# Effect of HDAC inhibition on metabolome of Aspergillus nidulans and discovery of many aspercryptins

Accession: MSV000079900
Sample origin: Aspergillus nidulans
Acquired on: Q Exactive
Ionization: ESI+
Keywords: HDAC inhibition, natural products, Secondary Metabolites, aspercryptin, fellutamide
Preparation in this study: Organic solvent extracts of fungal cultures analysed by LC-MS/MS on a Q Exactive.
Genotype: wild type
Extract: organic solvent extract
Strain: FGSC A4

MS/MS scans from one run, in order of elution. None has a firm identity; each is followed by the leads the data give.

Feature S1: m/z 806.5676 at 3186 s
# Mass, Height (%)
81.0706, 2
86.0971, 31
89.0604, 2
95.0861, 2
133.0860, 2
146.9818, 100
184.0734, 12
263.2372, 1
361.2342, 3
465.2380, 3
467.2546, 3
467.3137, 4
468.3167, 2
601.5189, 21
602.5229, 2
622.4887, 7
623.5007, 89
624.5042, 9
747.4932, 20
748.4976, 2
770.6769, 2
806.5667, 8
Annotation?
Ion formula probably C44H82NNaO8P+. Class: Glycerophospholipids.

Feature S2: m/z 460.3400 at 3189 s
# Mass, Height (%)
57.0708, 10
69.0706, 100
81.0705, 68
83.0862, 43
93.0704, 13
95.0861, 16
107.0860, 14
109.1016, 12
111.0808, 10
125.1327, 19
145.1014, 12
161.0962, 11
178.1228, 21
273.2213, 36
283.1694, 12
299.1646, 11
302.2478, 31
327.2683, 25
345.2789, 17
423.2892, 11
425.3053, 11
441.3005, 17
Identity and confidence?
Losses from the precursor: H2O + NH3 to 425.3053. Small ions: 145.1014 C11H13+, 125.1327 C9H17+, 107.0860 C8H11+, 95.0861 C7H11+, 93.0704 C7H9+, 83.0862 C6H11+, 81.0705 C6H9+, 69.0706 C5H9+.

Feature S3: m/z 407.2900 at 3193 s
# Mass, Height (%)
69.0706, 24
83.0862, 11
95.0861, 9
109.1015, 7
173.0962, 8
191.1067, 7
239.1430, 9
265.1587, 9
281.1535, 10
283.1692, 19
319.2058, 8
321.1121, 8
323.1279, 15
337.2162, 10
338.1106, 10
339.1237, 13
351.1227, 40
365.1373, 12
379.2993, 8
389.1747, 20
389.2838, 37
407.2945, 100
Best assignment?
Small ions: 109.1015 C8H13+, 95.0861 C7H11+, 83.0862 C6H11+, 69.0706 C5H9+.

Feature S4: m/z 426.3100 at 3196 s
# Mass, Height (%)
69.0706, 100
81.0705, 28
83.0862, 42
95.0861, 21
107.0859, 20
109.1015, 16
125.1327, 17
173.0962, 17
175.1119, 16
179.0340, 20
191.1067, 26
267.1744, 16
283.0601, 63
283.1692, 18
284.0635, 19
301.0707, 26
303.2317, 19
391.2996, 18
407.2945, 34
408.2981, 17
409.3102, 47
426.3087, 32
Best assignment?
Small ions: 125.1327 C9H17+, 109.1015 C8H13+, 107.0859 C8H11+, 95.0861 C7H11+, 83.0862 C6H11+, 81.0705 C6H9+, 69.0706 C5H9+.

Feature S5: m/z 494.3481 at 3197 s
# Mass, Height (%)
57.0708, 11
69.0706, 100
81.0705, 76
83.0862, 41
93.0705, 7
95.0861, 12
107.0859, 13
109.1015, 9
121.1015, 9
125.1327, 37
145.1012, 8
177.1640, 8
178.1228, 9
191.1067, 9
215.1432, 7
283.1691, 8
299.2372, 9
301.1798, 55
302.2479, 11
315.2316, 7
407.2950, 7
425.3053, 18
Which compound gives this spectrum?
Likely formula C28H44O6 ([M+NH4]+, ion C28H48NO6+).

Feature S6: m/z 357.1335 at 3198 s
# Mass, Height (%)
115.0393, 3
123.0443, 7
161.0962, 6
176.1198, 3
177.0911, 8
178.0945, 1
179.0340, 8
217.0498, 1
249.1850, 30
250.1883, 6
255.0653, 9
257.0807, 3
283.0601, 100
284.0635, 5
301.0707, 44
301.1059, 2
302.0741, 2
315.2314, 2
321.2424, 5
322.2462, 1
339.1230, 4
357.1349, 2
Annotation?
Likely formula C20H20O6 ([M+H]+, ion C20H21O6+).

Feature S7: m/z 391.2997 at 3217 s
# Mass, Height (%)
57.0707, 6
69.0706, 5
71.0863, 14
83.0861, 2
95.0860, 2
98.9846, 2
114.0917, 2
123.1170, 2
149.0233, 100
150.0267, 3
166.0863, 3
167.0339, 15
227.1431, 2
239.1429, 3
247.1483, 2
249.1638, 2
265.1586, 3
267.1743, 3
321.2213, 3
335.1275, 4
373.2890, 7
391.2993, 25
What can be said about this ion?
Composition C28H39O+; not identified further. This ion alone may not settle the call. Some main peaks are unassigned, so the spectrum may be mixed.

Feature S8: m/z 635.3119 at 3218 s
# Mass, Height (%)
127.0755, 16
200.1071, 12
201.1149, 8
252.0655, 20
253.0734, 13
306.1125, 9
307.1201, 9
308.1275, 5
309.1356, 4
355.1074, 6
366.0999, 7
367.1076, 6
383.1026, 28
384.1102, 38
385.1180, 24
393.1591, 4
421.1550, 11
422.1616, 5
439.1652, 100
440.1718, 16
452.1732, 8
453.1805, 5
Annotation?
Formula candidates: C39H43N2O6+ (score 0.12, explains 95%). Small ions: 127.0755 C7H11O2+.

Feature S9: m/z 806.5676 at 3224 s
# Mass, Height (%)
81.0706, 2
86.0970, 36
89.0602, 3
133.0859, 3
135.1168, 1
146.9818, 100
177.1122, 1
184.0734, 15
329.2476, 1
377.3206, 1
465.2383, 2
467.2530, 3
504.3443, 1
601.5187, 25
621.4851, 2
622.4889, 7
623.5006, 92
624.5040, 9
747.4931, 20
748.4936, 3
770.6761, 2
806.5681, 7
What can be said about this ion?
Ion formula probably C44H82NNaO8P+. Class: Glycerophospholipids.

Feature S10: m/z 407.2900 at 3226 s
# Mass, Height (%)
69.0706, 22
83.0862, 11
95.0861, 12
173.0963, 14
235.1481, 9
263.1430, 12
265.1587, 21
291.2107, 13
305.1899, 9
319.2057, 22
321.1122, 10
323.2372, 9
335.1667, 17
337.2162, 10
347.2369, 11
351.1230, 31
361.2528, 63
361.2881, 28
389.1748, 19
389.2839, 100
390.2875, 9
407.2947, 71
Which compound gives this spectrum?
Small ions: 95.0861 C7H11+, 83.0862 C6H11+, 69.0706 C5H9+.

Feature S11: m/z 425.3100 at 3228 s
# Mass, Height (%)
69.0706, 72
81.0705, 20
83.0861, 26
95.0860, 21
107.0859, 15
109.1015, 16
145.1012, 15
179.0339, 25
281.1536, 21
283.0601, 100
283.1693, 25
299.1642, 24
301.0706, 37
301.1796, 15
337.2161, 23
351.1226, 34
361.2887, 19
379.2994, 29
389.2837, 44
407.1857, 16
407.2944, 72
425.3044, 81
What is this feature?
Small ions: 145.1012 C11H13+, 109.1015 C8H13+, 107.0859 C8H11+, 95.0860 C7H11+, 83.0861 C6H11+, 81.0705 C6H9+, 69.0706 C5H9+.

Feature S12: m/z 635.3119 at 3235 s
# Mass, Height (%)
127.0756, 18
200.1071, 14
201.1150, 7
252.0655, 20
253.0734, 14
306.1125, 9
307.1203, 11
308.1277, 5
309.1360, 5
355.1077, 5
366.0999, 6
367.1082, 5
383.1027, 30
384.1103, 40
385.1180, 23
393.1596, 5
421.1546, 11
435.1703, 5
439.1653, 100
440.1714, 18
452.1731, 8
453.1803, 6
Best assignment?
Formula candidates: C39H43N2O6+ (score 0.13, explains 94%). Small ions: 127.0756 C7H11O2+.

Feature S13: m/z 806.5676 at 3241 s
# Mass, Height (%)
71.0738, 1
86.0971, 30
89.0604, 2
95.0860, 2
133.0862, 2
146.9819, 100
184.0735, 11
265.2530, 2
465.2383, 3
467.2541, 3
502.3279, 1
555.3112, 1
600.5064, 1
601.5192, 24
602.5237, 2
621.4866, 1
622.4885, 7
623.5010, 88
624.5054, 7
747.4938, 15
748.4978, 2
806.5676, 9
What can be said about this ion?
Ion formula probably C44H82NNaO8P+. Class: Glycerophospholipids.

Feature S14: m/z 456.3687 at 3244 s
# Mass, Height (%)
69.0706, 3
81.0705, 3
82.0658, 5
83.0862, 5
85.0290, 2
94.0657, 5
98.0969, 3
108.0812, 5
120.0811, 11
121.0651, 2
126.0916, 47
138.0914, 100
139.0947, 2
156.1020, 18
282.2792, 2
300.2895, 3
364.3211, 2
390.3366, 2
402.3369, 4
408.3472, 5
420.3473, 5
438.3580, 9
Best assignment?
A weak lead: Cer 26:2;O4, C26H49NO5, [M+H]+.

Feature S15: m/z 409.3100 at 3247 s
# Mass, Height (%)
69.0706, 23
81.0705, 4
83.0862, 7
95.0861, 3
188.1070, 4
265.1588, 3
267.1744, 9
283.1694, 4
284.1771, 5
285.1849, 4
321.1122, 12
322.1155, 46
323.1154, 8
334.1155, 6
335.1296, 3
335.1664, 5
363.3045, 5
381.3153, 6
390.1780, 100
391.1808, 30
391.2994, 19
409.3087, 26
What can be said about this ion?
Ion formula probably C28H41O2+.

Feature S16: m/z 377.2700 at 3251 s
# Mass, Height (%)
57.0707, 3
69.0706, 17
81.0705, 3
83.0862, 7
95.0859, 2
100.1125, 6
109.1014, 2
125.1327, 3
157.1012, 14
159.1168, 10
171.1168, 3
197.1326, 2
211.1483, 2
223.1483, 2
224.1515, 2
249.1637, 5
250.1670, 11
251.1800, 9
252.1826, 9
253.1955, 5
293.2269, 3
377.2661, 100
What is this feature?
Small ions: 171.1168 C13H15+, 159.1168 C12H15+, 157.1012 C12H13+, 100.1125 C6H14N+, 83.0862 C6H11+, 81.0705 C6H9+, 69.0706 C5H9+, 57.0707 C4H9+.

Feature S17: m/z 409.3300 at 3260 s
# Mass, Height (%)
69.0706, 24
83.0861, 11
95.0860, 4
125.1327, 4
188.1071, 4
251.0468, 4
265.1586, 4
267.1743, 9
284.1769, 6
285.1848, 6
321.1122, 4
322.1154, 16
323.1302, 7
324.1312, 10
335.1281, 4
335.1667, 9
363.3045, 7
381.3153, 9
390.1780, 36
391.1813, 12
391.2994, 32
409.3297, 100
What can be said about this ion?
Small ions: 125.1327 C9H17+, 95.0860 C7H11+, 83.0861 C6H11+, 69.0706 C5H9+.

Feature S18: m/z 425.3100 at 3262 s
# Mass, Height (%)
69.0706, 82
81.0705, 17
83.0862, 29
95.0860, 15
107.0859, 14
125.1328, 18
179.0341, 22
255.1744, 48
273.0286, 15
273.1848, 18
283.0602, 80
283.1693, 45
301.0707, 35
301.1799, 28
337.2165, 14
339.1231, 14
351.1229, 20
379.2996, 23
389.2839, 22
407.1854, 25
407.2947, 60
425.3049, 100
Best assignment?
Small ions: 125.1328 C9H17+, 107.0859 C8H11+, 95.0860 C7H11+, 83.0862 C6H11+, 81.0705 C6H9+, 69.0706 C5H9+.

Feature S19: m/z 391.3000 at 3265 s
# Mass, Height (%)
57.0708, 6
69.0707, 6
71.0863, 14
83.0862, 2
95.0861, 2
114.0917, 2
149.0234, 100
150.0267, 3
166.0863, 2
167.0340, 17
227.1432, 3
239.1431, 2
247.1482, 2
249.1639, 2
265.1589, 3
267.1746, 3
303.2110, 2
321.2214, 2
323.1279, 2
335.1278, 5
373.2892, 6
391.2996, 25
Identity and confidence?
Ion formula probably C28H39O+. This ion alone may not settle the call. Some main peaks are unassigned, so the spectrum may be mixed.

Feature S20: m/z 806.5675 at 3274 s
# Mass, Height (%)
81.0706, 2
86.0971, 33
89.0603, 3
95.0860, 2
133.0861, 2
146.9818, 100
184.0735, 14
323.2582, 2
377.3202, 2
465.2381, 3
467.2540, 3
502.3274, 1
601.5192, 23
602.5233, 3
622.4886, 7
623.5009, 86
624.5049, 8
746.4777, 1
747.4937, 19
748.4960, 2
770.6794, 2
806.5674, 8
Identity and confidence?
Ion formula probably C44H82NNaO8P+. Class: Glycerophospholipids.

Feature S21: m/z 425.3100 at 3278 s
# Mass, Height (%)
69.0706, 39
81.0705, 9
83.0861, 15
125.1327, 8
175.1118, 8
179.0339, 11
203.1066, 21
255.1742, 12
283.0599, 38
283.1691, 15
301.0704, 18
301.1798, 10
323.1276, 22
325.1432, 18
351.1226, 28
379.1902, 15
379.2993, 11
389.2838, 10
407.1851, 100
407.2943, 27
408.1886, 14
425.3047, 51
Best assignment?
Small ions: 125.1327 C9H17+, 83.0861 C6H11+, 81.0705 C6H9+, 69.0706 C5H9+.

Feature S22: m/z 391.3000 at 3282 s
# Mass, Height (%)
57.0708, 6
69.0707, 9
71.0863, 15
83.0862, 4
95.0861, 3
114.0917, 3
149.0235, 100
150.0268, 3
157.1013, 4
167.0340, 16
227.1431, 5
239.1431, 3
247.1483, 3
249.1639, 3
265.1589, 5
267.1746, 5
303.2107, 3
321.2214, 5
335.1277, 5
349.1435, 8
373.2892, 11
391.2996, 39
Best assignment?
Composition C28H39O+; not identified further. This ion alone may not settle the call. Some main peaks are unassigned, so the spectrum may be mixed.
